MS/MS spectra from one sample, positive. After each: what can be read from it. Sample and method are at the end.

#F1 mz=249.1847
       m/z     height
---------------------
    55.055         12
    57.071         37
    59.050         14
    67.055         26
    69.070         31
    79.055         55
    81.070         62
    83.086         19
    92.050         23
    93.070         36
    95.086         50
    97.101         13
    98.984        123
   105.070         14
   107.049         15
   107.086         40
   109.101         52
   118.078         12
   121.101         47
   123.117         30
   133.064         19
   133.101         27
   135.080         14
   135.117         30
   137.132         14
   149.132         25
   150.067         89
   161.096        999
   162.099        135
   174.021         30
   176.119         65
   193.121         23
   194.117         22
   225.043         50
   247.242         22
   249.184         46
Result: Likely formula C16H24O2 ([M+H]+, ion C16H25O2+). Confidence 0.78. RT = 3531 s.
Annotated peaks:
m/z 79.055 C6H7+
m/z 81.070 C6H9+
m/z 95.086 C7H11+
m/z 107.086 C8H11+
m/z 109.101 C8H13+
m/z 121.101 C9H13+
m/z 161.096 C11H13O+ (loss of C5H12O)
m/z 249.184 precursor

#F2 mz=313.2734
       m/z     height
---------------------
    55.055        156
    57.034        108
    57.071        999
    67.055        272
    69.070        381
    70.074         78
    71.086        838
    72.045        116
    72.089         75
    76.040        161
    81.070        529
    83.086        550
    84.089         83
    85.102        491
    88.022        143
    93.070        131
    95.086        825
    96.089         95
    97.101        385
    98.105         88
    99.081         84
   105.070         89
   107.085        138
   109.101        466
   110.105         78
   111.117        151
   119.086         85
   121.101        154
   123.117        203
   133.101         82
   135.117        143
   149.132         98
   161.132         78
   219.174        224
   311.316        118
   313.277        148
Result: Probably MG 16:0, C19H38O4, as [M+H-H2O]+. Confidence 0.87. RT = 3533 s.
Annotated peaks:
m/z 55.055 C4H7+
m/z 57.034 C3H5O+
m/z 57.071 C4H9+
m/z 67.055 C5H7+
m/z 69.070 C5H9+
m/z 71.086 C5H11+
m/z 81.070 C6H9+
m/z 83.086 C6H11+
m/z 85.102 C6H13+
m/z 93.070 C7H9+
m/z 95.086 C7H11+
m/z 97.101 C7H13+
m/z 99.081 C6H11O+
m/z 105.070 C8H9+
m/z 107.085 C8H11+
m/z 109.101 C8H13+
m/z 111.117 C8H15+
m/z 119.086 C9H11+
m/z 121.101 C9H13+
m/z 123.117 C9H15+
m/z 133.101 C10H13+
m/z 135.117 C10H15+
m/z 149.132 C11H17+
m/z 161.132 C12H17+
m/z 313.277 precursor

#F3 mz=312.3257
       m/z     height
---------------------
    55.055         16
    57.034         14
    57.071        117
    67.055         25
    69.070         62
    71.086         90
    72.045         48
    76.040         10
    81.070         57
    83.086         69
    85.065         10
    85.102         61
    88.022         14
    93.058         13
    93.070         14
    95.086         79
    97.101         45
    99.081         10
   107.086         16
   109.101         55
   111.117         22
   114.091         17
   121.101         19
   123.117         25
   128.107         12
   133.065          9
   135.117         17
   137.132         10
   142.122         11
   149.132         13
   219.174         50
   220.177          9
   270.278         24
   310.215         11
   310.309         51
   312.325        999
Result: Likely formula C20H41NO ([M+H]+, ion C20H42NO+). Confidence 0.80. RT = 3530 s.
Annotated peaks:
m/z 55.055 C4H7+
m/z 57.034 C3H5O+
m/z 57.071 C4H9+
m/z 67.055 C5H7+
m/z 69.070 C5H9+
m/z 71.086 C5H11+
m/z 72.045 C3H6NO+
m/z 81.070 C6H9+
m/z 83.086 C6H11+
m/z 85.065 C5H9O+
m/z 85.102 C6H13+
m/z 93.070 C7H9+
m/z 95.086 C7H11+
m/z 97.101 C7H13+
m/z 99.081 C6H11O+
m/z 107.086 C8H11+
m/z 109.101 C8H13+
m/z 111.117 C8H15+
m/z 114.091 C6H12NO+
m/z 121.101 C9H13+
m/z 123.117 C9H15+
m/z 128.107 C7H14NO+
m/z 135.117 C10H15+
m/z 137.132 C10H17+
m/z 142.122 C8H16NO+
m/z 149.132 C11H17+
m/z 270.278 C17H36NO+ (loss of C3H6)
m/z 312.325 precursor

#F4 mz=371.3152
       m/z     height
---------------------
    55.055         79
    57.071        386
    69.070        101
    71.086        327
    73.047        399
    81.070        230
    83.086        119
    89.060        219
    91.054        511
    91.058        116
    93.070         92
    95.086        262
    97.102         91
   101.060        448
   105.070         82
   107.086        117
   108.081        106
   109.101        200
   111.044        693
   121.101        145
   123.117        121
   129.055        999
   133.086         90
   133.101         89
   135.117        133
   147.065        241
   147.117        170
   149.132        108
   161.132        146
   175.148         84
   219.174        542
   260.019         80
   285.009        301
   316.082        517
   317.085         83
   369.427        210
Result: Likely formula C22H42O4 ([M+H]+, ion C22H43O4+). Class: Fatty Acyls. Confidence 1.00. RT = 3535 s.
Candidates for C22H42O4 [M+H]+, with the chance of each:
Di(2-ethylhexyl) adipate, CCCCC(CC)COC(=O)CCCCC(=O)OCC(CC)CCCC (0.30)
Dioctyl adipate, CCCCCCCCOC(=O)CCCCC(=O)OCCCCCCCC (0.17)
something else (0.53)
Annotated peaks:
m/z 55.055 C4H7+
m/z 57.071 C4H9+
m/z 69.070 C5H9+
m/z 71.086 C5H11+
m/z 81.070 C6H9+
m/z 83.086 C6H11+
m/z 91.054 C7H7+
m/z 93.070 C7H9+
m/z 95.086 C7H11+
m/z 97.102 C7H13+
m/z 101.060 C5H9O2+
m/z 105.070 C8H9+
m/z 107.086 C8H11+
m/z 109.101 C8H13+
m/z 111.044 C6H7O2+
m/z 121.101 C9H13+
m/z 123.117 C9H15+
m/z 129.055 C6H9O3+
m/z 133.101 C10H13+
m/z 135.117 C10H15+
m/z 147.065 C6H11O4+
m/z 147.117 C11H15+
m/z 149.132 C11H17+
m/z 161.132 C12H17+
m/z 175.148 C13H19+

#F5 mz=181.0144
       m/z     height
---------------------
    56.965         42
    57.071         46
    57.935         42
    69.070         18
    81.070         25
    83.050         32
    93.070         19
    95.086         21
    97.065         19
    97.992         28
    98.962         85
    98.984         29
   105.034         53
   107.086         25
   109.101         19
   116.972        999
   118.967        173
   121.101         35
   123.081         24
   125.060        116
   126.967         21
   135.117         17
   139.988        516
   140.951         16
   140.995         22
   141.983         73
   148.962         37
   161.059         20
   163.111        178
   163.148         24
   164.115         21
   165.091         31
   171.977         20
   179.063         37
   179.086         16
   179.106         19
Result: Reads as inorganic or metal-containing ion. A better scan would help confirm this. Confidence 0.78. RT = 3530 s

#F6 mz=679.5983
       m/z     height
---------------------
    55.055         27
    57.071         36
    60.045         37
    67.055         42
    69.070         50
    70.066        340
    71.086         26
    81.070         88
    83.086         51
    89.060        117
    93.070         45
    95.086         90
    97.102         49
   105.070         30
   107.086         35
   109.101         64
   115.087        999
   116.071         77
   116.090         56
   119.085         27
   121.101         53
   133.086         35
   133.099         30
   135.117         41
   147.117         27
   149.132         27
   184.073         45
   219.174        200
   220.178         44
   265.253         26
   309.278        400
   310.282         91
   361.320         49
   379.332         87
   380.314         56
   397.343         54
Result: Tentatively CCCCCCCCC=CCCCCCCCC(=O)OC(CCCCCCCCC)CCCCCCCC(=O)NC(CCCN)C(=O)O or a related isomer (C41H78N2O5, [M+H]+). Confidence 0.52. RT = 3534 s.
Annotated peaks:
m/z 67.055 C5H7+
m/z 69.070 C5H9+
m/z 70.066 C4H8N+
m/z 81.070 C6H9+
m/z 83.086 C6H11+
m/z 93.070 C7H9+
m/z 95.086 C7H11+
m/z 97.102 C7H13+
m/z 109.101 C8H13+
m/z 115.087 C5H11N2O+
m/z 116.071 C5H10NO2+
m/z 121.101 C9H13+
m/z 135.117 C10H15+
m/z 219.174 C15H23O+
m/z 379.332 C23H43N2O2+
m/z 397.343 C23H45N2O3+

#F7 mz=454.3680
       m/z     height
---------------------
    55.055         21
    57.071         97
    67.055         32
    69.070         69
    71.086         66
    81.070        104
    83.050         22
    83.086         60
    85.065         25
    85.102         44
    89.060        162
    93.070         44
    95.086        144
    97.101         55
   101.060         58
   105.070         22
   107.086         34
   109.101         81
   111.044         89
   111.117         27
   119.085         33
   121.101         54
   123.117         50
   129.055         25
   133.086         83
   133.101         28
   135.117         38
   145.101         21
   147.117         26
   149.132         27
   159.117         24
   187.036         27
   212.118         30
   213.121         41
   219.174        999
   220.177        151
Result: Ion formula probably C30H48NO2+. Confidence 0.51. RT = 3531 s.
Annotated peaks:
m/z 57.071 C4H9+
m/z 69.070 C5H9+
m/z 71.086 C5H11+
m/z 81.070 C6H9+
m/z 83.086 C6H11+
m/z 85.102 C6H13+
m/z 93.070 C7H9+
m/z 95.086 C7H11+
m/z 97.101 C7H13+
m/z 101.060 C5H9O2+
m/z 109.101 C8H13+
m/z 111.044 C6H7O2+
m/z 121.101 C9H13+
m/z 123.117 C9H15+
m/z 219.174 C15H23O+

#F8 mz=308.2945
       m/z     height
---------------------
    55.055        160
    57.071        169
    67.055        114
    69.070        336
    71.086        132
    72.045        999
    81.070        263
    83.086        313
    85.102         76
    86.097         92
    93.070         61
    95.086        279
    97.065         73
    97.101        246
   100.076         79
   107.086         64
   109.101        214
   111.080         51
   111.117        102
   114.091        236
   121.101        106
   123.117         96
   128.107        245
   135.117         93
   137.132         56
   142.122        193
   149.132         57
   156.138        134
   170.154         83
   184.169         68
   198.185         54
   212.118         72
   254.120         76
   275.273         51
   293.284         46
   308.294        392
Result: Probably FA 18:2 amide of dimethylamine, C20H37NO, as [M+H]+. Confidence 0.84. RT = 3533 s.
Annotated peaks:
m/z 55.055 C4H7+
m/z 57.071 C4H9+
m/z 67.055 C5H7+
m/z 69.070 C5H9+
m/z 71.086 C5H11+
m/z 72.045 C3H6NO+
m/z 81.070 C6H9+
m/z 83.086 C6H11+
m/z 85.102 C6H13+
m/z 86.097 C5H12N+
m/z 93.070 C7H9+
m/z 95.086 C7H11+
m/z 97.065 C6H9O+
m/z 97.101 C7H13+
m/z 100.076 C5H10NO+
m/z 107.086 C8H11+
m/z 109.101 C8H13+
m/z 111.080 C7H11O+
m/z 111.117 C8H15+
m/z 114.091 C6H12NO+
m/z 121.101 C9H13+
m/z 123.117 C9H15+
m/z 128.107 C7H14NO+
m/z 135.117 C10H15+
m/z 137.132 C10H17+
m/z 142.122 C8H16NO+
m/z 149.132 C11H17+
m/z 156.138 C9H18NO+
m/z 170.154 C10H20NO+
m/z 184.169 C11H22NO+
m/z 198.185 C12H24NO+
m/z 308.294 precursor

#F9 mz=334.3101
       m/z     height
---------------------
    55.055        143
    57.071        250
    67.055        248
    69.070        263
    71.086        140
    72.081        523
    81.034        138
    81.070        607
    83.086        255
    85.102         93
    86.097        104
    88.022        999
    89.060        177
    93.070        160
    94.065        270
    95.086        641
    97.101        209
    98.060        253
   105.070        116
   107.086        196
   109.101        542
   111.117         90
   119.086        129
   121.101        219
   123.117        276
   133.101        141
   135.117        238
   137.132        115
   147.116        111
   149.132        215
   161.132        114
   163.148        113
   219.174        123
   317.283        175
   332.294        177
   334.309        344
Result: The ion is C22H40NO+. Confidence 1.00. RT = 3533 s.
Annotated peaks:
m/z 55.055 C4H7+
m/z 57.071 C4H9+
m/z 67.055 C5H7+
m/z 69.070 C5H9+
m/z 71.086 C5H11+
m/z 72.081 C4H10N+
m/z 81.034 C5H5O+
m/z 81.070 C6H9+
m/z 83.086 C6H11+
m/z 85.102 C6H13+
m/z 86.097 C5H12N+
m/z 93.070 C7H9+
m/z 94.065 C6H8N+
m/z 95.086 C7H11+
m/z 97.101 C7H13+
m/z 98.060 C5H8NO+
m/z 105.070 C8H9+
m/z 107.086 C8H11+
m/z 109.101 C8H13+
m/z 111.117 C8H15+
m/z 119.086 C9H11+
m/z 121.101 C9H13+
m/z 123.117 C9H15+
m/z 133.101 C10H13+
m/z 135.117 C10H15+
m/z 137.132 C10H17+
m/z 147.116 C11H15+
m/z 149.132 C11H17+
m/z 161.132 C12H17+
m/z 163.148 C12H19+
m/z 219.174 C15H23O+
m/z 334.309 precursor

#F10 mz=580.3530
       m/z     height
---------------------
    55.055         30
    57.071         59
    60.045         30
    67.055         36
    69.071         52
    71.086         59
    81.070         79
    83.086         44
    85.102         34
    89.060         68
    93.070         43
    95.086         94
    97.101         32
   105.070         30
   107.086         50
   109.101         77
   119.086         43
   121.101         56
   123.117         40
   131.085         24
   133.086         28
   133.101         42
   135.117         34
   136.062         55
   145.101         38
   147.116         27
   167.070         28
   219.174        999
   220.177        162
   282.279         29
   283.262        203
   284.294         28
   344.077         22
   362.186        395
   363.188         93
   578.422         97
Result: By mass alone: 136.062 C5H6N5+, 121.101 C9H13+, 109.101 C8H13+, 107.086 C8H11+, 95.086 C7H11+, 89.060 C4H9O2+, 81.070 C6H9+, 71.086 C5H11+. RT = 3535 s

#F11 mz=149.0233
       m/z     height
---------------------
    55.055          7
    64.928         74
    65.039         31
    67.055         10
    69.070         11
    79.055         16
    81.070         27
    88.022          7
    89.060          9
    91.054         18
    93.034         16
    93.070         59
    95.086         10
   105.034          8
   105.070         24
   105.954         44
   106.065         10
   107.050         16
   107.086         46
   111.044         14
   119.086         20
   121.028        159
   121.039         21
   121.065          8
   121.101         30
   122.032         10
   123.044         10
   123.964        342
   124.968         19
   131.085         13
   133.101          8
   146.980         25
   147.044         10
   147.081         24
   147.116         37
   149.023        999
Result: Ion formula probably C8H5O3+. May be an in-source fragment. RT = 3533 s

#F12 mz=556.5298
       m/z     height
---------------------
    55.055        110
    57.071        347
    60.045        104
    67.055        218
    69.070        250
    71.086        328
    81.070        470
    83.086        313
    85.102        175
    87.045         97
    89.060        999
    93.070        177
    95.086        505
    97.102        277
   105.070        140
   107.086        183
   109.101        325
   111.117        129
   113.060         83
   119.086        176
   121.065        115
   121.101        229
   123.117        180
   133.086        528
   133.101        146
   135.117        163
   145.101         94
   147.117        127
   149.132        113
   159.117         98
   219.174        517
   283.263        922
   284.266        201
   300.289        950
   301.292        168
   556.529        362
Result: Ion formula probably C34H70NO4+. Confidence 0.81. RT = 3534 s.
Annotated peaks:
m/z 55.055 C4H7+
m/z 57.071 C4H9+
m/z 67.055 C5H7+
m/z 69.070 C5H9+
m/z 71.086 C5H11+
m/z 81.070 C6H9+
m/z 83.086 C6H11+
m/z 85.102 C6H13+
m/z 87.045 C4H7O2+
m/z 93.070 C7H9+
m/z 95.086 C7H11+
m/z 97.102 C7H13+
m/z 105.070 C8H9+
m/z 107.086 C8H11+
m/z 109.101 C8H13+
m/z 111.117 C8H15+
m/z 113.060 C6H9O2+
m/z 119.086 C9H11+
m/z 121.065 C8H9O+
m/z 121.101 C9H13+
m/z 123.117 C9H15+
m/z 133.101 C10H13+
m/z 135.117 C10H15+
m/z 145.101 C11H13+
m/z 147.117 C11H15+
m/z 149.132 C11H17+
m/z 159.117 C12H15+
m/z 219.174 C15H23O+
m/z 283.263 C18H35O2+
m/z 300.289 C18H38NO2+
m/z 556.529 precursor

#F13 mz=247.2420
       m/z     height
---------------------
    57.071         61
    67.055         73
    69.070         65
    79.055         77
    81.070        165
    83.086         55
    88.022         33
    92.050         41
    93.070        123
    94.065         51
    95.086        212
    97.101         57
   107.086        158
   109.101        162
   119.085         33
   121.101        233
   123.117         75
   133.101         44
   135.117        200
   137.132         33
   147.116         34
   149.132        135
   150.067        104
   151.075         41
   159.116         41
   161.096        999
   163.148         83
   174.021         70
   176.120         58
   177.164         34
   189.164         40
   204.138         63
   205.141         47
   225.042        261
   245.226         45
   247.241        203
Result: The ion is C18H31+. Confidence 0.92. RT = 3533 s.
Annotated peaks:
m/z 57.071 C4H9+
m/z 67.055 C5H7+
m/z 69.070 C5H9+
m/z 79.055 C6H7+
m/z 81.070 C6H9+
m/z 83.086 C6H11+
m/z 93.070 C7H9+
m/z 95.086 C7H11+
m/z 97.101 C7H13+
m/z 107.086 C8H11+
m/z 109.101 C8H13+
m/z 121.101 C9H13+
m/z 123.117 C9H15+
m/z 133.101 C10H13+
m/z 135.117 C10H15+
m/z 149.132 C11H17+ (loss of C7H14)
m/z 163.148 C12H19+ (loss of C6H12)
m/z 189.164 C14H21+ (loss of C4H10)
m/z 247.241 precursor

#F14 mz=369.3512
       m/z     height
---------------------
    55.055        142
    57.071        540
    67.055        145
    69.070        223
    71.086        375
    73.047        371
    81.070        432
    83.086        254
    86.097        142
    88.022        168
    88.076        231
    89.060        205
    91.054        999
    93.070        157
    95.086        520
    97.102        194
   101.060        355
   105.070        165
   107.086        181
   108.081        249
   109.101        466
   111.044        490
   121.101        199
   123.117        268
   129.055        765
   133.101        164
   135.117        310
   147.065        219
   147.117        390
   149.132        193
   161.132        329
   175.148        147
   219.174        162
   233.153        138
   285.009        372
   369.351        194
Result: By mass alone: 161.132 C12H17+, 149.132 C11H17+, 147.117 C11H15+, 135.117 C10H15+, 133.101 C10H13+, 129.055 C6H9O3+, 123.117 C9H15+, 121.101 C9H13+, 111.044 C6H7O2+, 109.101 C8H13+, 108.081 C7H10N+, 107.086 C8H11+, 105.070 C8H9+, 101.060 C5H9O2+, 97.102 C7H13+, 95.086 C7H11+, 93.070 C7H9+, 91.054 C7H7+, 89.060 C4H9O2+, 88.076 C4H10NO+, 86.097 C5H12N+, 83.086 C6H11+, 81.070 C6H9+, 71.086 C5H11+. RT = 3531 s

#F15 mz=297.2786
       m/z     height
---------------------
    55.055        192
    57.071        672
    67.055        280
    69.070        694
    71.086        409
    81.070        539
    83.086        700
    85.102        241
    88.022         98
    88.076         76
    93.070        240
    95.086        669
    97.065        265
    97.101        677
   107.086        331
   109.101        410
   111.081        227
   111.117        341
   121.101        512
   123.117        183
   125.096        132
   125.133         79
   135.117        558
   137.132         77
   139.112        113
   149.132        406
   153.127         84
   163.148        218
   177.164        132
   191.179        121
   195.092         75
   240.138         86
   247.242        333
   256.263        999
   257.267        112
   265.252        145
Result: The ion is C19H37O2+. Class: Fatty Acyls. Confidence 1.00. RT = 3535 s.
Annotated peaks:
m/z 55.055 C4H7+
m/z 57.071 C4H9+
m/z 67.055 C5H7+
m/z 69.070 C5H9+
m/z 71.086 C5H11+
m/z 81.070 C6H9+
m/z 83.086 C6H11+
m/z 85.102 C6H13+
m/z 93.070 C7H9+
m/z 95.086 C7H11+
m/z 97.065 C6H9O+
m/z 97.101 C7H13+
m/z 107.086 C8H11+
m/z 109.101 C8H13+
m/z 111.081 C7H11O+
m/z 111.117 C8H15+
m/z 121.101 C9H13+
m/z 123.117 C9H15+
m/z 125.096 C8H13O+
m/z 125.133 C9H17+
m/z 135.117 C10H15+
m/z 137.132 C10H17+
m/z 139.112 C9H15O+
m/z 149.132 C11H17+
m/z 153.127 C10H17O+
m/z 163.148 C12H19+
m/z 247.242 C18H31+ (loss of CH6O2)
m/z 265.252 C18H33O+ (loss of CH4O)

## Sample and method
Species: Nelumbo nucifera
Mass spectrometer: Q Exactive
Study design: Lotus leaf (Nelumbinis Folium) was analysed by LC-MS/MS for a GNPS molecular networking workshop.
Run details: method: Q Exactive; material: leaf
Data set: Workshop molecular network
